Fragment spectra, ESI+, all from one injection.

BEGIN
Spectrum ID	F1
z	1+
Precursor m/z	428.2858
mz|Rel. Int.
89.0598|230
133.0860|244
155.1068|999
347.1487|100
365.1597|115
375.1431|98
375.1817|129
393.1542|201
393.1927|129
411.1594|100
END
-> Likely formula C19H38O9 ([M+NH4]+, ion C19H42NO9+). Confidence 0.83. RT = 6.2 min.
Peak assignments: 155.1068: C9H15O2+; 89.0598: C4H9O2+

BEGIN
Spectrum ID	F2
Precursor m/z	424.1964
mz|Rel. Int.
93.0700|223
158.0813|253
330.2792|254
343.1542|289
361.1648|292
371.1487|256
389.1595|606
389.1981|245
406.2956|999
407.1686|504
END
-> Ion formula C21H30NO8+; adduct and structure open. Confidence 0.98. RT = 6.3 min.
Peak assignments: 389.1595: C21H25O7+ (loss of H2O + NH3); 371.1487: C21H23O6+ (loss of 2 H2O + NH3); 361.1648: C20H25O6+ (loss of CH5NO2); 343.1542: C20H23O5+ (loss of CH7NO3); 158.0813: C7H12NO3+; 93.0700: C7H9+

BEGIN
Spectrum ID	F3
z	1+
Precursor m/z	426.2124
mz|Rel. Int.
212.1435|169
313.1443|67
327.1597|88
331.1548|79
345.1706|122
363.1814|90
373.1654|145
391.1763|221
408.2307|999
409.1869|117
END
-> Likely formula C21H28O8 ([M+NH4]+, ion C21H32NO8+). Much of the strong signal is not assigned to this ion. RT = 6.3 min

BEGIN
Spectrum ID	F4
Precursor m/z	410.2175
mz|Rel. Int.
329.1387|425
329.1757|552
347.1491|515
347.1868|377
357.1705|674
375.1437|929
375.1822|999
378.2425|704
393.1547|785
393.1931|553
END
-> Ion formula C21H32NO7+; adduct and structure open. Confidence 0.99. RT = 6.4 min.
Peak assignments: 357.1705: C21H25O5+ (loss of 2 H2O + NH3); 347.1491: C19H23O6+ (loss of C2H9NO); 329.1757: C20H25O4+ (loss of CH7NO3); 329.1387: C19H21O5+ (loss of C2H11NO2)

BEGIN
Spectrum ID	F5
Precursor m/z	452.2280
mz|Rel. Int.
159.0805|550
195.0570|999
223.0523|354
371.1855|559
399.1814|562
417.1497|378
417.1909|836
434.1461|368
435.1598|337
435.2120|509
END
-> Likely formula C23H30O8 ([M+NH4]+, ion C23H34NO8+). Confidence 0.95. RT = 6.4 min.
Peak assignments: 417.1909: C23H29O7+ (loss of H2O + NH3); 399.1814: C23H27O6+ (loss of 2 H2O + NH3); 371.1855: C22H27O5+ (loss of CH7NO3); 159.0805: C11H11O+

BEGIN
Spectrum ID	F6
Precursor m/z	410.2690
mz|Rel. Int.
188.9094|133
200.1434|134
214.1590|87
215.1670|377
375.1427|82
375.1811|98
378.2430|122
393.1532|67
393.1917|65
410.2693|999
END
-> Tentatively COC(=O)C=C1CCC2C3CC=C4C=C(N5CCCC5)CCC4(C)C3C(=O)CC12C or a related isomer (C26H35NO3, [M+H]+). RT = 6.4 min

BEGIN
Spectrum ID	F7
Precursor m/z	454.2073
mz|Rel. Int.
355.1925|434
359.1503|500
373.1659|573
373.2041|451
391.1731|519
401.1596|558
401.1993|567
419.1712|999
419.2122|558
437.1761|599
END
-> Likely formula C22H28O9 ([M+NH4]+, ion C22H32NO9+). RT = 6.5 min

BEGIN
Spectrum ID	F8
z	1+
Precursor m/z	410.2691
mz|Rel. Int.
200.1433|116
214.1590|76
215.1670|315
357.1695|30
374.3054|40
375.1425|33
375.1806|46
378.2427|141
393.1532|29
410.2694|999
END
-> Tentatively COC(=O)C=C1CCC2C3CC=C4C=C(N5CCCC5)CCC4(C)C3C(=O)CC12C or a related isomer (C26H35NO3, [M+H]+). Confidence 0.51. RT = 6.5 min.
Candidates for C26H35NO3 [M+H]+, with the chance of each: 16% COC(=O)C=C1CCC2C3CC=C4C=C(N5CCCC5)CCC4(C)C3C(=O)CC12C; 84% something else
Peak assignments: 410.2694: precursor; 378.2427: C25H32NO2+ (loss of CH4O); 215.1670: C15H21N+•; 214.1590: C15H20N+; 200.1433: C14H18N+

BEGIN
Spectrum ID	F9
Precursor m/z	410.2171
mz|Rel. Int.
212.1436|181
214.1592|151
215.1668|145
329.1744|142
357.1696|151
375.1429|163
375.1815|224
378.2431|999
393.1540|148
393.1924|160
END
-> Likely formula C21H28O7 ([M+NH4]+, ion C21H32NO7+). RT = 6.6 min

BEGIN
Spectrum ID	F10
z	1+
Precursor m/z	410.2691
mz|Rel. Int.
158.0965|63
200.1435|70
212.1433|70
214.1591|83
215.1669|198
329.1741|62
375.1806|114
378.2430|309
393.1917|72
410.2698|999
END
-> Tentatively COC(=O)C=C1CCC2C3CC=C4C=C(N5CCCC5)CCC4(C)C3C(=O)CC12C or a related isomer (C26H35NO3, [M+H]+). Confidence 0.51. RT = 6.7 min.
Candidates for C26H35NO3 [M+H]+, with the chance of each: 16% COC(=O)C=C1CCC2C3CC=C4C=C(N5CCCC5)CCC4(C)C3C(=O)CC12C; 84% something else
Peak assignments: 410.2698: precursor; 378.2430: C25H32NO2+ (loss of CH4O); 215.1669: C15H21N+•; 214.1591: C15H20N+; 212.1433: C15H18N+; 200.1435: C14H18N+; 158.0965: C11H12N+

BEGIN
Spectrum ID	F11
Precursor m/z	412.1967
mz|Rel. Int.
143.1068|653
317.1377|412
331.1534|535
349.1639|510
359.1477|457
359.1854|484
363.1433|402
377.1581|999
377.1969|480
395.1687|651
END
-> Likely formula C20H26O8 ([M+NH4]+, ion C20H30NO8+). Confidence 0.97. RT = 6.7 min.
Peak assignments: 363.1433: C19H23O7+ (loss of CH7NO); 349.1639: C19H25O6+ (loss of CH5NO2); 331.1534: C19H23O5+ (loss of CH7NO3); 317.1377: C18H21O5+ (loss of C2H9NO3); 143.1068: C8H15O2+

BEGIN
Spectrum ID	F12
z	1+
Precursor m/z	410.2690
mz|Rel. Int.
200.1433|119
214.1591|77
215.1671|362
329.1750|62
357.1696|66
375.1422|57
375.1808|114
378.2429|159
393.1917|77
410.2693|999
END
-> Tentatively COC(=O)C=C1CCC2C3CC=C4C=C(N5CCCC5)CCC4(C)C3C(=O)CC12C or a related isomer (C26H35NO3, [M+H]+). Confidence 0.51. RT = 6.8 min.
Candidates for C26H35NO3 [M+H]+, with the chance of each: 16% COC(=O)C=C1CCC2C3CC=C4C=C(N5CCCC5)CCC4(C)C3C(=O)CC12C; 84% something else
Peak assignments: 410.2693: precursor; 378.2429: C25H32NO2+ (loss of CH4O); 215.1671: C15H21N+•; 214.1591: C15H20N+; 200.1433: C14H18N+

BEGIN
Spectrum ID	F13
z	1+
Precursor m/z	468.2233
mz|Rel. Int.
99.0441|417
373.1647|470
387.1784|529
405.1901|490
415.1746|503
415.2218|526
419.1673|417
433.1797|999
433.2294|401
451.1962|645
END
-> Likely formula C23H30O9 ([M+NH4]+, ion C23H34NO9+). Confidence 0.96. RT = 7.0 min.
Peak assignments: 451.1962: C23H31O9+ (loss of NH3); 415.1746: C23H27O7+ (loss of 2 H2O + NH3); 405.1901: C22H29O7+ (loss of CH5NO2); 373.1647: C21H25O6+ (loss of C2H9NO3); 99.0441: C5H7O2+

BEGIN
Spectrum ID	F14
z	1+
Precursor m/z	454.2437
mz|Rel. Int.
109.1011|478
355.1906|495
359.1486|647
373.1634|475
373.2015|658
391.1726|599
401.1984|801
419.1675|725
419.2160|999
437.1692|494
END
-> Likely formula C23H32O8 ([M+NH4]+, ion C23H36NO8+). Confidence 0.97. RT = 7.1 min.
Peak assignments: 373.2015: C22H29O5+ (loss of CH7NO3); 359.1486: C20H23O6+ (loss of C3H13NO2); 355.1906: C22H27O4+ (loss of CH9NO4); 109.1011: C8H13+

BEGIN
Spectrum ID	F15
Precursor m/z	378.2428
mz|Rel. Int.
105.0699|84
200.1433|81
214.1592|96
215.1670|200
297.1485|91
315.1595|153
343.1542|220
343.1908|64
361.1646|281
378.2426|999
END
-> Tentative composition C25H32NO2+. This scan alone may not settle the call. Confidence 0.87. RT = 7.2 min.
Peak assignments: 378.2426: precursor; 215.1670: C15H21N+•; 214.1592: C15H20N+; 200.1433: C14H18N+; 105.0699: C8H9+

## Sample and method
Source given for the study: Ocean Environmental Samples
MS platform: Q Exactive
Study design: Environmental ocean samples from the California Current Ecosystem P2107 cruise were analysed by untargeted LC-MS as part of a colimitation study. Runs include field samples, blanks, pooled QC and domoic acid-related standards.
Method: Q Exactive
Study: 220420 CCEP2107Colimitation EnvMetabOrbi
Keywords: Ocean
